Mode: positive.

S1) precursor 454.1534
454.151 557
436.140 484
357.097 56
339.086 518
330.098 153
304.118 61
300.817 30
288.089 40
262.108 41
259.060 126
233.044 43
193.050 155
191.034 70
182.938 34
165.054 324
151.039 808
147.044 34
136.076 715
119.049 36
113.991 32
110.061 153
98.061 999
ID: Candidate ion formulas, none certain: C24H24NO8+ (93% of fragment height). If C24H24NO8+: peaks explained: 436.140 C24H22NO7+, 357.097 C19H17O7+, 339.086 C19H15O6+, 330.098 C17H16NO6+, 304.118 C16H18NO5+, 262.108 C14H16NO4+, 259.060 C14H11O5+, 233.044 C12H9O5+, 193.050 C10H9O4+, 191.034 C10H7O4+, 165.054 C9H9O3+, 151.039 C8H7O3+, 136.076 C8H10NO+, 110.061 C6H8NO+, 98.061 C5H8NO+. Retention time: 32.6 min.

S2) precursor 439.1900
439.187 999 C24H27N2O6+ (precursor)
421.175 679 C24H25N2O5+ (H2O lost)
403.166 174 C24H23N2O4+ (2 H2O lost)
397.138 41
393.182 134 C23H25N2O4+ (CH2O2 lost)
392.292 35
379.167 52 C22H23N2O4+ (C2H4O2 lost)
375.169 48
369.145 43 C20H21N2O5+ (C4H6O lost)
326.171 35
306.112 43 C19H16NO3+ (C5H11NO3 lost)
246.082 35
169.102 33 C13H13+
167.889 41
72.048 29
65.937 27
50.009 28
ID: Best ion formula, uncertain: C24H27N2O6+. Confidence 0.57. Retention time: 32.6 min.

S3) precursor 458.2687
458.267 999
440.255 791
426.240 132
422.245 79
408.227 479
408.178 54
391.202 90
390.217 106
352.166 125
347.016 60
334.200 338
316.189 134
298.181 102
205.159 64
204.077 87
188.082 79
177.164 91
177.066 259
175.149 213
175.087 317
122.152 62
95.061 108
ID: Neutral losses: CH4O to 426.240, 2 H2O to 422.245. Fragments with one fitting formula: 95.061 C5H7N2+. Retention time: 32.6 min.

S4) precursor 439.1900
439.187 890 C24H27N2O6+ (precursor)
421.177 999 C24H25N2O5+ (H2O lost)
403.166 261 C24H23N2O4+ (2 H2O lost)
393.181 270 C23H25N2O4+ (CH2O2 lost)
348.971 49
324.124 62 C19H18NO4+ (C5H9NO2 lost)
153.017 43
ID: Best ion formula, uncertain: C24H27N2O6+. Confidence 0.57. Retention time: 32.6 min.

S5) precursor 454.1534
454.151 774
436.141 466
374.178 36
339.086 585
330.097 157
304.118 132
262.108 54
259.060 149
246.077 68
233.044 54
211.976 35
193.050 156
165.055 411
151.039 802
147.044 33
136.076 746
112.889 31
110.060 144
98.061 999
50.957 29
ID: Neutral losses: H2O to 436.141. Candidate ion formulas, none certain: C24H24NO8+ (91% of fragment height). If C24H24NO8+: fragment formulas: 436.141 C24H22NO7+, 339.086 C19H15O6+, 330.097 C17H16NO6+, 304.118 C16H18NO5+, 262.108 C14H16NO4+, 259.060 C14H11O5+, 246.077 C13H12NO4+, 193.050 C10H9O4+, 165.055 C9H9O3+, 151.039 C8H7O3+, 136.076 C8H10NO+, 110.060 C6H8NO+, 98.061 C5H8NO+. Retention time: 32.7 min.

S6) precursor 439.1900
439.186 633 C24H27N2O6+ (precursor)
421.176 999 C24H25N2O5+ (H2O lost)
403.166 212 C24H23N2O4+ (2 H2O lost)
393.181 218 C23H25N2O4+ (CH2O2 lost)
375.170 57 C23H23N2O3+ (CH2O2 + H2O lost)
324.122 41 C19H18NO4+ (C5H9NO2 lost)
313.016 34
309.035 31
128.902 27
127.157 32
ID: Best ion formula, uncertain: C24H27N2O6+. Confidence 0.57. Retention time: 32.7 min.

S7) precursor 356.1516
356.150 999 C20H22NO5+ (precursor)
338.139 343 C20H20NO4+ (H2O lost)
274.230 38
174.055 41 C10H8NO2+ (C10H14O3 lost)
151.144 30
141.156 32
ID: C20H22NO5+; most likely C20H21NO5 as [M+H]+. No structure assigned. Confidence 0.76. Retention time: 32.7 min.
Candidates for C20H21NO5 [M+H]+, with the chance of each: COc1ccc2c(c1OC)C[N+]1([O-])CCc3cc4c(cc3C1C2)OCO4, p=15%; Ophiocarpine, COc1ccc2c(c1OC)CN1CCc3cc4c(cc3C1C2O)OCO4, p=4%; something else, p=81%

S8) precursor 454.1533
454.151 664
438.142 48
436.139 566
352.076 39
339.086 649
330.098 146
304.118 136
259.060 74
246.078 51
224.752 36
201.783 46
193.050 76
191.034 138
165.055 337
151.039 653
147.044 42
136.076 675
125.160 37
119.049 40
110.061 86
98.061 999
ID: Candidate ion formulas, none certain: C24H24NO8+ (88% of fragment height). If C24H24NO8+: main product ions: 436.139 C24H22NO7+, 339.086 C19H15O6+, 330.098 C17H16NO6+, 304.118 C16H18NO5+, 259.060 C14H11O5+, 246.078 C13H12NO4+, 193.050 C10H9O4+, 191.034 C10H7O4+, 165.055 C9H9O3+, 151.039 C8H7O3+, 147.044 C9H7O2+, 136.076 C8H10NO+, 110.061 C6H8NO+, 98.061 C5H8NO+. Retention time: 32.7 min.

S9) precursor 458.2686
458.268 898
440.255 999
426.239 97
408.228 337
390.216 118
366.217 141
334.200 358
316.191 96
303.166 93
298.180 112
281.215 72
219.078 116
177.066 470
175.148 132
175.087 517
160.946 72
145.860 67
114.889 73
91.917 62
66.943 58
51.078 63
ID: Neutral losses: H2O to 440.255. Candidate ion formulas, none certain: C25H36N3O5+ (77% of fragment height). Retention time: 32.7 min.

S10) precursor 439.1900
439.187 559 C24H27N2O6+ (precursor)
421.177 999 C24H25N2O5+ (H2O lost)
403.167 250 C24H23N2O4+ (2 H2O lost)
393.180 249
385.155 30
375.171 104 C23H23N2O3+ (CH2O2 + H2O lost)
371.162 34
354.805 27
324.124 63 C19H18NO4+ (C5H9NO2 lost)
306.113 53 C19H16NO3+ (C5H11NO3 lost)
250.284 27
243.775 30
164.007 23
144.028 24
76.025 23
68.034 22
52.080 20
ID: Best ion formula, uncertain: C24H27N2O6+. Confidence 0.57. Retention time: 32.7 min.

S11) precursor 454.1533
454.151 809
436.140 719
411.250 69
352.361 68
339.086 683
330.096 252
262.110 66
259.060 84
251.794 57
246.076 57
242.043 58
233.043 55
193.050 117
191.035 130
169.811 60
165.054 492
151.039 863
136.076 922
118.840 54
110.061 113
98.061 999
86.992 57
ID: Neutral losses: H2O to 436.140. Candidate ion formulas, none certain: C24H24NO8+ (81% of fragment height). If right, neutral C24H23NO8, [M+H]+. If C24H24NO8+: main product ions: 436.140 C24H22NO7+, 339.086 C19H15O6+, 330.096 C17H16NO6+, 259.060 C14H11O5+, 246.076 C13H12NO4+, 193.050 C10H9O4+, 191.035 C10H7O4+, 165.054 C9H9O3+, 151.039 C8H7O3+, 136.076 C8H10NO+, 110.061 C6H8NO+, 98.061 C5H8NO+. Retention time: 32.7 min.

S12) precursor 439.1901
439.187 338 C24H27N2O6+ (precursor)
421.176 999 C24H25N2O5+ (H2O lost)
403.165 198 C24H23N2O4+ (2 H2O lost)
393.180 203 C23H25N2O4+ (CH2O2 lost)
377.185 27
375.170 74 C23H23N2O3+ (CH2O2 + H2O lost)
371.160 21
359.139 25
358.999 20
324.124 35
306.113 69 C19H16NO3+ (C5H11NO3 lost)
207.129 21
105.119 18
ID: Best ion formula, uncertain: C24H27N2O6+. Confidence 0.57. Retention time: 32.7 min.

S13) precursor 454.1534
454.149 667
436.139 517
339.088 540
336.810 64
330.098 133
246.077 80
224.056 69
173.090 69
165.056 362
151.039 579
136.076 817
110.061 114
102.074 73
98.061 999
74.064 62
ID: Candidate ion formulas, none certain: C24H24NO8+ (85% of fragment height). If C24H24NO8+: peaks explained: 436.139 C24H22NO7+, 339.088 C19H15O6+, 330.098 C17H16NO6+, 246.077 C13H12NO4+, 224.056 C10H10NO5+, 165.056 C9H9O3+, 151.039 C8H7O3+, 136.076 C8H10NO+, 110.061 C6H8NO+, 98.061 C5H8NO+. Retention time: 32.7 min.

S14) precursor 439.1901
439.187 479 C24H27N2O6+ (precursor)
421.176 999 C24H25N2O5+ (H2O lost)
403.165 210 C24H23N2O4+ (2 H2O lost)
393.180 264 C23H25N2O4+ (CH2O2 lost)
378.158 23
375.171 94 C23H23N2O3+ (CH2O2 + H2O lost)
331.144 26
324.124 86 C19H18NO4+ (C5H9NO2 lost)
306.111 75
138.124 18
122.959 24
119.862 18
51.894 13
ID: Best ion formula, uncertain: C24H27N2O6+. Confidence 0.57. Retention time: 32.7 min.

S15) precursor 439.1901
439.187 460 C24H27N2O6+ (precursor)
421.176 999 C24H25N2O5+ (H2O lost)
403.166 224 C24H23N2O4+ (2 H2O lost)
393.180 246 C23H25N2O4+ (CH2O2 lost)
385.738 20
375.170 81 C23H23N2O3+ (CH2O2 + H2O lost)
353.006 19
324.124 22
320.236 17
306.114 67 C19H16NO3+ (C5H11NO3 lost)
108.052 17
94.918 15
74.940 15
ID: Best ion formula, uncertain: C24H27N2O6+. Confidence 0.57. Retention time: 32.8 min.

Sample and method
Organism or sample type: Streptomyces coelicolor
MS platform: Diones UltiMate 3000
Preparation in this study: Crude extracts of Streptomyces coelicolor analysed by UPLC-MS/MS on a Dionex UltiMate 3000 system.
Title: Streptomyces data August 2019
MassIVE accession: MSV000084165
